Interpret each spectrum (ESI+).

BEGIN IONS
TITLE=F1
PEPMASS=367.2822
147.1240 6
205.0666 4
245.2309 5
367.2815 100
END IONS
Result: The ion is C20H40NaO4+. Another ion of the same compound would help confirm this. Retention time: 9.8 min.

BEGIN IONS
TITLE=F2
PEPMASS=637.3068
91.0532 1
105.0713 2
131.0870 1
133.1013 3 C10H13+
141.0699 2
147.1161 22 C11H15+
148.1196 2
159.0797 3 C11H11O+
163.0161 2
169.0744 2
175.0130 2
189.1652 2
227.0468 3 C10H12O4P+
239.0461 10 C11H12O4P+
240.0499 2
283.1108 3 C21H15O+
295.1115 4 C22H15O+
335.2570 2
337.0239 62
338.0288 8
339.0305 2
351.1720 2
355.0326 4
393.0862 48 C15H23O8P2+
394.0899 7
395.0953 1
411.1047 2
449.1436 2
469.1178 11 C21H27O8P2+
470.1244 2
525.1822 22
526.1830 9
581.2433 39 C29H43O8P2+ (loss of C4H8)
582.2484 11
583.2509 3
637.3062 100 C33H51O8P2+ precursor
END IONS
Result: Best ion formula, uncertain: C33H51O8P2+. Retention time: 9.8 min.
Possible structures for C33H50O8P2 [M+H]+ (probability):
- 0.47 CC(C)(C)c1ccc(OP2(=O)OCC3(CO2)COP(=O)(Oc2ccc(C(C)(C)C)cc2C(C)(C)C)OC3)c(C(C)(C)C)c1
- 0.53 none of these

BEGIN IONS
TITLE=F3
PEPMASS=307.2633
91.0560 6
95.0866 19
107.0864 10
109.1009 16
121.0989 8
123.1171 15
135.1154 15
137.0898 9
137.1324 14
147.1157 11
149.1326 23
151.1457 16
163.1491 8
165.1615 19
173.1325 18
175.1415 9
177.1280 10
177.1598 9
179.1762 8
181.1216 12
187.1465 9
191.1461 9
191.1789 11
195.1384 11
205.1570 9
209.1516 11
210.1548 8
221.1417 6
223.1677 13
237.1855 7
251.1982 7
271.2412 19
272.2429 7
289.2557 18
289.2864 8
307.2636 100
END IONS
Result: The ion is C20H35O2+. Retention time: 9.8 min.

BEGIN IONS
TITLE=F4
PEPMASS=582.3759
109.1021 6
121.1043 9
149.1314 8 C11H17+
153.1276 6 C10H17O+
155.0123 9
173.0193 17
174.0245 5
247.2428 13 C18H31+
248.2407 9
260.0537 18
265.2523 31 C18H33O+
266.2539 12
297.2782 70 C19H37O2+
298.2791 27
299.2907 10
339.2860 6
397.3678 100 C25H49O3+
398.3712 26
399.3719 10
410.3620 13 C25H48NO3+
477.3316 27 C25H50O6P+
478.3360 15
564.3682 12
565.3702 9
580.5434 11
582.3813 12 C28H57NO9P+ precursor
END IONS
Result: Tentatively the lipid LPS 22:0 (C28H56NO9P, [M+H]+). Retention time: 9.8 min.

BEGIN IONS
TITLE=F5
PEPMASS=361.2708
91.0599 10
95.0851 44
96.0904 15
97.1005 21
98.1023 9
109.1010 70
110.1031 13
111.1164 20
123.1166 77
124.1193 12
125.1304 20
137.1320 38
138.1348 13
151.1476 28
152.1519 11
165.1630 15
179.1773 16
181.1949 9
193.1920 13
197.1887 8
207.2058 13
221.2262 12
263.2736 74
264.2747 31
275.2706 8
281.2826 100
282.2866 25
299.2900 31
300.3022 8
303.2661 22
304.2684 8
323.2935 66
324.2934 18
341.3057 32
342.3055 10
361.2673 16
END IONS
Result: By mass alone: 165.1630 C12H21+, 151.1476 C11H19+, 137.1320 C10H17+, 123.1166 C9H15+, 111.1164 C8H15+, 109.1010 C8H13+, 97.1005 C7H13+, 95.0851 C7H11+. Retention time: 9.9 min.

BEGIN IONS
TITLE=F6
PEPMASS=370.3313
109.1001 9 C8H13+
132.1010 100 C6H14NO2+
133.1020 7
134.1004 6
183.1773 7
187.0069 6
239.2345 13
281.2491 7
299.2578 18 C18H35O3+ (loss of C4H9N)
353.2970 6
353.3300 5
370.3286 32 C22H44NO3+ precursor
END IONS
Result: [M+H]+ of C22H43NO3; a weak lead is Leu-C16:0, CCCCCCCCCCCCCCCC(=O)NC(CC(C)C)C(=O)O or something close to it. Likely class: Carboxylic acids and derivatives. Retention time: 9.9 min.
Possible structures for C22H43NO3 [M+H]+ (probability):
- 0.34 Leu-C16:0, CCCCCCCCCCCCCCCC(=O)NC(CC(C)C)C(=O)O
- 0.07 N-Palmitoyl isoleucine, CCCCCCCCCCCCCCCC(=O)NC(C(=O)O)C(C)CC
- 0.59 none of these

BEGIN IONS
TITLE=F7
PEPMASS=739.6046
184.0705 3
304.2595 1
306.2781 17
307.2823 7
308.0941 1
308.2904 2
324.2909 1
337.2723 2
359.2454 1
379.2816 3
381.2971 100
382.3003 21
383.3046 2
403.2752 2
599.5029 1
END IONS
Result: Best ion formula, uncertain: C42H84NaO8+. Retention time: 9.9 min.

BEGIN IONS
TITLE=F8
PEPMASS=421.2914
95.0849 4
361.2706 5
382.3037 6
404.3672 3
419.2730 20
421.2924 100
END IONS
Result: Mass differences fit C2H4O2 to 361.2706. By mass alone: 95.0849 C7H11+. Retention time: 9.9 min.

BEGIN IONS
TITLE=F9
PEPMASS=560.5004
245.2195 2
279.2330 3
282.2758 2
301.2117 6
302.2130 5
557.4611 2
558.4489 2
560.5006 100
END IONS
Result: The ion is C34H67NNaO3+. Another ion of the same compound would help confirm this. Retention time: 9.9 min.

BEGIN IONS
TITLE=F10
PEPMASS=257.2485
95.0849 3 C7H11+
97.0637 2 C6H9O+
97.1005 2 C7H13+
98.0688 1
101.0589 2 C5H9O2+
103.0755 6 C5H11O2+
107.0850 2 C8H11+
109.1022 1
111.0798 1 C7H11O+
111.1143 2
117.0905 4 C6H13O2+
121.1022 2
125.0957 2 C8H13O+
125.1319 1 C9H17+
129.0928 1
131.1057 3 C7H15O2+
135.1173 3 C10H15+
137.1321 1 C10H17+
139.1112 4 C9H15O+
145.1214 4 C8H17O2+
149.1326 3
153.1262 4
159.1369 5 C9H19O2+ (loss of C7H14)
163.1475 2
164.1510 1
167.1439 2
173.1535 5 C10H21O2+ (loss of C6H12)
177.1628 2 C13H21+ (loss of C3H12O2)
181.1589 2
187.1691 4 C11H23O2+ (loss of C5H10)
195.1723 2
201.1838 3 C12H25O2+ (loss of C4H8)
215.1986 3
219.2079 3
237.2207 3
257.2475 100 C16H33O2+ precursor
END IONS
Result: Best ion formula, uncertain: C16H33O2+. Retention time: 9.9 min.

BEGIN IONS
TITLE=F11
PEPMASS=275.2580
95.0839 3
103.0773 4
117.0913 2
135.1148 4
153.1257 3
159.1370 3
173.1532 3
187.1705 3
201.1831 5
219.2169 2
257.2481 100 C16H33O2+ (loss of H2O)
258.2490 23
259.2578 2
273.2864 2
275.2577 20 C16H35O3+ precursor
END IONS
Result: The ion is C16H35O3+. A better scan would help confirm this. Retention time: 10.0 min.

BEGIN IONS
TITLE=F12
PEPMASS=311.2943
95.0848 7 C7H11+
97.0649 6 C6H9O+
97.1003 7 C7H13+
107.0841 11
109.1005 17 C8H13+
111.0805 10 C7H11O+
111.1158 10 C8H15+
121.1019 19 C9H13+
123.1158 10 C9H15+
125.0959 6 C8H13O+
135.1161 45 C10H15+
137.1336 14
139.1099 10
149.1324 39 C11H17+
151.1480 12 C11H19+
153.1255 8
163.1478 17 C12H19+
165.1633 8 C12H21+
175.1459 6
177.1627 9
179.1806 7
181.1566 11
191.1781 8
195.1714 7
199.1690 7 C12H23O2+
209.1890 6 C14H25O+
245.2236 8
247.2415 100 C18H31+ (loss of C2H8O2)
248.2434 19
263.2386 18
265.2521 63 C18H33O+ (loss of C2H6O)
266.2549 16
270.2782 12
279.2682 8 C19H35O+ (loss of CH4O)
299.2599 9
311.2936 56 C20H39O2+ precursor
END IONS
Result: Tentatively the lipid FA 18:1 ethyl ester (C20H38O2, [M+H]+). Retention time: 10.0 min.

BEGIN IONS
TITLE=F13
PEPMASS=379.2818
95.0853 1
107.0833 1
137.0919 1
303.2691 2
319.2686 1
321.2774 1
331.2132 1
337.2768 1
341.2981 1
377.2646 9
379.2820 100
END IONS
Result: Likely formula C21H40O4 ([M+Na]+, ion C21H40NaO4+). Retention time: 10.0 min.

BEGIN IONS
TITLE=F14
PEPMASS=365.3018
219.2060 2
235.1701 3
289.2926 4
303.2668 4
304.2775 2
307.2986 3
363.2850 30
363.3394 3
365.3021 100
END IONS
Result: Best ion formula, uncertain: C21H42NaO3+. A better scan would help confirm this. Retention time: 10.0 min.

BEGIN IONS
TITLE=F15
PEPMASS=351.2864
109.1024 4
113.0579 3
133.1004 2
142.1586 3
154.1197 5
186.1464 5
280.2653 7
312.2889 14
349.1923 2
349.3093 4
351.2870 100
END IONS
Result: The ion is C20H40NaO3+. Another ion of the same compound would help confirm this. Retention time: 10.0 min.

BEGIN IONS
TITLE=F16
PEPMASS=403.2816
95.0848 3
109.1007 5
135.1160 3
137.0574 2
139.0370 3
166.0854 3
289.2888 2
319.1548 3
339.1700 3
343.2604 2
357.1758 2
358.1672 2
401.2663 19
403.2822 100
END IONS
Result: Mass differences fit C2H4O2 to 343.2604. By mass alone: 135.1160 C10H15+, 109.1007 C8H13+, 95.0848 C7H11+. Tentative formulas, best first: C23H40NaO4+, score 0.10. Retention time: 10.0 min.

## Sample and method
Organism or sample type: Homo sapiens
Mass spectrometer: maXis
Study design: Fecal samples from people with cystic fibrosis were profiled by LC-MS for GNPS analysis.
Material: feces
Clinical group: cystic fibrosis
Dataset: CF Fecal study
